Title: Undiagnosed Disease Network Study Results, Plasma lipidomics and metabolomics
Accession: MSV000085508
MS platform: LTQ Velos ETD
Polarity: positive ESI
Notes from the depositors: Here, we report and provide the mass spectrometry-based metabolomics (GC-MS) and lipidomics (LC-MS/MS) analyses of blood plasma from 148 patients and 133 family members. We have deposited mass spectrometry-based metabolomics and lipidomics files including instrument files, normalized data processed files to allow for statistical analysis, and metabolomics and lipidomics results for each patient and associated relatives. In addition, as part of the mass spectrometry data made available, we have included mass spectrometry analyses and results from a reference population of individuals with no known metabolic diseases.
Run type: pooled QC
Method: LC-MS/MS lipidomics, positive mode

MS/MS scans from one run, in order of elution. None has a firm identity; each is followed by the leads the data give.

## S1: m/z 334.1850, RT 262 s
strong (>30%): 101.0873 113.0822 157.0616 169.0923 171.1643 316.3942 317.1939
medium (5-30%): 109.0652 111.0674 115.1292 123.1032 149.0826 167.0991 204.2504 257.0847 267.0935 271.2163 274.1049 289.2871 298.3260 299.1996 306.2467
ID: The ion is C15H28NO7+. This scan alone may not settle the call. Much of the strong signal is not assigned to this ion.

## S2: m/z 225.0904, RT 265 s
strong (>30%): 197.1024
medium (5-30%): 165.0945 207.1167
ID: Tentative composition C15H13O2+. This scan alone may not settle the call. Much of the strong signal is not assigned to this ion.

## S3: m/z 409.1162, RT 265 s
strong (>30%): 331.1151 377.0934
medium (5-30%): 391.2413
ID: Reads as metal adduct ion. This scan alone may not settle the call.

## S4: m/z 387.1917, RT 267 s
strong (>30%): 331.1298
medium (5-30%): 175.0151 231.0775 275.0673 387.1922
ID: Precursor loses C4H8 to 331.1298. Formula candidates: C19H32O6P+ 0.56; C24H28NaO3+ 0.09. Under C19H32O6P+: assigned ions: 331.1298 C15H24O6P+, 275.0673 C11H16O6P+, 231.0775 C10H16O4P+, 175.0151 C6H8O4P+. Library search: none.

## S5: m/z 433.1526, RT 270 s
strong (>30%): 377.0904 [C15H23O7P2+ (loss of C4H8)] 433.1529 [C19H31O7P2+ (precursor)]
medium (5-30%): 117.0096 147.0203 [C5H8O3P+] 321.0278 [C11H15O7P2+ (loss of C8H16)] 347.0800 [C14H21O6P2+ (loss of C5H10O)]
weak (<5%): 165.0306 [C5H10O4P+] 175.0152 [C6H8O4P+]
ID: Tentative composition C19H31O7P2+.
Possible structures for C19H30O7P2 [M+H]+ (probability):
- CC(C)(C)c1ccc(OP2(=O)OCC3(COP(=O)(O)C3)CO2)c(C(C)(C)C)c1 (in silico) 16%
- other 84%

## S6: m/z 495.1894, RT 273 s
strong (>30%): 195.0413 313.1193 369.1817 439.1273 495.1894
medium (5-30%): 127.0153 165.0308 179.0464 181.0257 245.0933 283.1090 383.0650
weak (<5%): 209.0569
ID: Precursor loses C4H8 to 439.1273. Formula candidates: C21H37O9P2+ 0.82. The first would be C21H36O9P2 as [M+H]+. Under C21H37O9P2+: assigned ions: 439.1273 C17H29O9P2+, 383.0650 C13H21O9P2+, 369.1817 C19H30O5P+, 313.1193 C15H22O5P+, 283.1090 C14H20O4P+, 245.0933 C11H18O4P+, 209.0569 C7H14O5P+, 195.0413 C6H12O5P+, 181.0257 C5H10O5P+, 179.0464 C6H12O4P+, 165.0308 C5H10O4P+, 127.0153 C2H8O4P+. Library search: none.

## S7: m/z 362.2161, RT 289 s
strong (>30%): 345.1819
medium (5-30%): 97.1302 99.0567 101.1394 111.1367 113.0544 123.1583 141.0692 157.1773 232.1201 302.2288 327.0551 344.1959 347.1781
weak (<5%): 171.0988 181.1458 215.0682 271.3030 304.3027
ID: The ion is C17H32NO7+. This scan alone may not settle the call. Much of the strong signal is not assigned to this ion.

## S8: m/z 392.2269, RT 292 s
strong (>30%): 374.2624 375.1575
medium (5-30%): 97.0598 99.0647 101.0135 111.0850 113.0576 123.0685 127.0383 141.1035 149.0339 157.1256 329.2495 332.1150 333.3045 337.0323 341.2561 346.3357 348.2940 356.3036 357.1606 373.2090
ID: Tentative composition C18H34NO8+. This scan alone may not settle the call.

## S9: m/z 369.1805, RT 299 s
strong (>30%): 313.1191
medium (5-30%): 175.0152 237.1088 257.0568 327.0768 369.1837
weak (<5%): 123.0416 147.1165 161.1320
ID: Tentative composition C21H25N2O4+. This scan alone may not settle the call.

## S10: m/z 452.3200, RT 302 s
strong (>30%): 145.1221 [C8H17O2+ (*CCOCCOCCCC)] 155.0699 [C8H11O3+] 163.1326 [C8H19O3+ (*OCCOCCOCCCC)] 217.1066 [C10H17O5+] 255.1585 317.1950
medium (5-30%): 107.0699 [C4H11O3+] 111.0437 [C6H7O2+] 157.0856 [C8H13O3+] 173.0802 [C8H13O4+] 261.1326 273.1691
ID: [M+NH4]+ of C22H42O8, probably Bis[2-(2-butoxyethoxy)ethyl] hexandioate, CCCCOCCOCCOC(=O)CCCCC(=O)OCCOCCOCCCC.
Possible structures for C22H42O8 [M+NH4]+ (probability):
- Bis[2-(2-butoxyethoxy)ethyl] hexandioate, CCCCOCCOCCOC(=O)CCCCC(=O)OCCOCCOCCCC 72%
- bis[2-[2-(2-methylpropoxy)ethoxy]ethyl] hexanedioate, CC(C)COCCOCCOC(=O)CCCCC(=O)OCCOCCOCC(C)C 7%
- bis[2-(2-butoxyethoxy)ethyl] 3-methylpentanedioate, CCCCOCCOCCOC(=O)CC(C)CC(=O)OCCOCCOCCCC 3%
- other 18%

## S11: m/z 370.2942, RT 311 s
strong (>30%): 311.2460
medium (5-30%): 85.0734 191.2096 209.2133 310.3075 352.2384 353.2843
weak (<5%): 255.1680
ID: Tentative composition C21H40NO4+.

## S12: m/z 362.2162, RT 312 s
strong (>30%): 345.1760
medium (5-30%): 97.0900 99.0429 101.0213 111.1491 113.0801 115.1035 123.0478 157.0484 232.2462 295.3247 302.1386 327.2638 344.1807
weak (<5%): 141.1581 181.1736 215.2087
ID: The ion is C17H32NO7+. This scan alone may not settle the call.

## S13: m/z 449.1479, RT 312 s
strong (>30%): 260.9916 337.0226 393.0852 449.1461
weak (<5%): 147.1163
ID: Precursor loses C4H8 to 393.0852. Formula candidates: C20H25N4O6S+ 0.29. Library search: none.

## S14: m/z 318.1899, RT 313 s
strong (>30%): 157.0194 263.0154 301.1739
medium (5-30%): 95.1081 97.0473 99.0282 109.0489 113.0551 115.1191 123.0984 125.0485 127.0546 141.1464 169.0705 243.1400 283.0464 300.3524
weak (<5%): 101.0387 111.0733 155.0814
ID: The ion is C15H28NO6+. This scan alone may not settle the call. Much of the strong signal is not assigned to this ion.

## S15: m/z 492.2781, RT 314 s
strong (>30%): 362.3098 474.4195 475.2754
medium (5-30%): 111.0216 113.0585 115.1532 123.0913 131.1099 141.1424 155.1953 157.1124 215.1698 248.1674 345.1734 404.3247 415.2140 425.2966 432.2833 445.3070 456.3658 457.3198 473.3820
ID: The ion is C23H42NO10+. This scan alone may not settle the call.

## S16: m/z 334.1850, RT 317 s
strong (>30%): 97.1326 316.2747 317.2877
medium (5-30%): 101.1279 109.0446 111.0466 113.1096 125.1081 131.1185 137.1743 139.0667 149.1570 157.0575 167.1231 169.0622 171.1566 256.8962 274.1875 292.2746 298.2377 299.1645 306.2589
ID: The ion is C15H28NO7+. This scan alone may not settle the call. Much of the strong signal is not assigned to this ion.

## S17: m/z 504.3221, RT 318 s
strong (>30%): 375.1708 [C21H28O4P+ (loss of C8H19N)] 431.2336 [C25H36O4P+ (loss of C4H11N)]
medium (5-30%): 319.1085 [C17H20O4P+ (loss of C12H27N)] 487.2955 [C29H44O4P+ (loss of NH3)]
ID: Tentative composition C29H47NO4P+.
Possible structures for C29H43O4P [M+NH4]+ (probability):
- CC(C)(C)c1cc2c(c(C(C)(C)C)c1)OP(=O)(O)Oc1c(cc(C(C)(C)C)cc1C(C)(C)C)C2 47%
- other 53%

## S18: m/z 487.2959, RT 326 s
strong (>30%): 375.1707 [C21H28O4P+ (loss of C8H16)]
medium (5-30%): 319.1083 [C17H20O4P+ (loss of C12H24)] 431.2335 [C25H36O4P+ (loss of C4H8)]
ID: Tentatively CC(C)(C)c1cc2c(c(C(C)(C)C)c1)OP(=O)(O)Oc1c(cc(C(C)(C)C)cc1C(C)(C)C)C2 (C29H43O4P, [M+H]+). Likely class: Organic phosphoric acids and derivatives.
Possible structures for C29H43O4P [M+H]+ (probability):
- CC(C)(C)c1cc2c(c(C(C)(C)C)c1)OP(=O)(O)Oc1c(cc(C(C)(C)C)cc1C(C)(C)C)C2 54%
- CC(C)(C)c1ccc2c(C(C)(C)C)c1Cc1c(C(C)(C)C)ccc(c1C(C)(C)C)OP(=O)(O)O2 4%
- COP1(=O)Oc2c(cc(C(C)(C)C)cc2C(C)(C)C)-c2cc(C(C)(C)C)cc(C(C)(C)C)c2O1 4%
- CC(C)(C)c1cc2c(c(C(C)(C)C)c1)Cc1c(cc(C(C)(C)C)cc1C(C)(C)C)OP(=O)(O)O2 4%
- other 34%

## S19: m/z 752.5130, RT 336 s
strong (>30%): 133.0857 [C6H13O3+] 233.1895 [C16H25O+] 277.2156 [C18H29O2+]
medium (5-30%): 121.0645 [C8H9O+] 131.0700 [C6H11O3+] 147.0802 [C10H11O+] 149.0958 [C10H13O+] 165.0907 [C10H13O2+] 175.0963 [C8H15O4+] 177.1119 [C8H17O4+] 191.1062 [C12H15O2+] 209.1169 [C12H17O3+] 259.2053 [C18H27O+] 321.2421 [C20H33O3+]
weak (<5%): 163.1115 [C11H15O+] 221.1384 [C10H21O5+]
ID: [M+NH4]+ of C38H70O13; a weak lead is CC(C)(C)CC(C)(C)c1ccc(OCCOCCOCCOCCOCCOCCOCCOCCOCCOCCOCCOCCO)cc1 or something close to it.
Possible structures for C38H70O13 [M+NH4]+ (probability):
- CC(C)(C)CC(C)(C)c1ccc(OCCOCCOCCOCCOCCOCCOCCOCCOCCOCCOCCOCCO)cc1 42%
- CCCCCCCCc1ccc(OCCOCCOCCOCCOCCOCCOCCOCCOCCOCCOCCOCCO)cc1 17%
- other 41%

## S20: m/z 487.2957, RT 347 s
strong (>30%): 375.1708 [C21H28O4P+ (loss of C8H16)]
medium (5-30%): 319.1085 [C17H20O4P+ (loss of C12H24)] 431.2337 [C25H36O4P+ (loss of C4H8)]
ID: Tentatively CC(C)(C)c1cc2c(c(C(C)(C)C)c1)OP(=O)(O)Oc1c(cc(C(C)(C)C)cc1C(C)(C)C)C2 (C29H43O4P, [M+H]+). Likely class: Organic phosphoric acids and derivatives.
Possible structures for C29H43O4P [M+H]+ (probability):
- CC(C)(C)c1cc2c(c(C(C)(C)C)c1)OP(=O)(O)Oc1c(cc(C(C)(C)C)cc1C(C)(C)C)C2 53%
- CC(C)(C)c1ccc2c(C(C)(C)C)c1Cc1c(C(C)(C)C)ccc(c1C(C)(C)C)OP(=O)(O)O2 4%
- COP1(=O)Oc2c(cc(C(C)(C)C)cc2C(C)(C)C)-c2cc(C(C)(C)C)cc(C(C)(C)C)c2O1 4%
- CC(C)(C)c1cc2c(c(C(C)(C)C)c1)Cc1c(cc(C(C)(C)C)cc1C(C)(C)C)OP(=O)(O)O2 4%
- other 35%

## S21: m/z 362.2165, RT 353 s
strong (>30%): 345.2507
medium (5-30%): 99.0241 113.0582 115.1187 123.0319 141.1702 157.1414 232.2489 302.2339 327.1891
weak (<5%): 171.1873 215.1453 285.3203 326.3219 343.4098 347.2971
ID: The ion is C17H32NO7+. This scan alone may not settle the call.

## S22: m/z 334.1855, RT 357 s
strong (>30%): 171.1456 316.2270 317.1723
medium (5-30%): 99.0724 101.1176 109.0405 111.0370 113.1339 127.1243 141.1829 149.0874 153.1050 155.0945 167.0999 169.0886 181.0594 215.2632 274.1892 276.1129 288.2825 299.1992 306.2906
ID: Tentative composition C15H28NO7+. This scan alone may not settle the call.
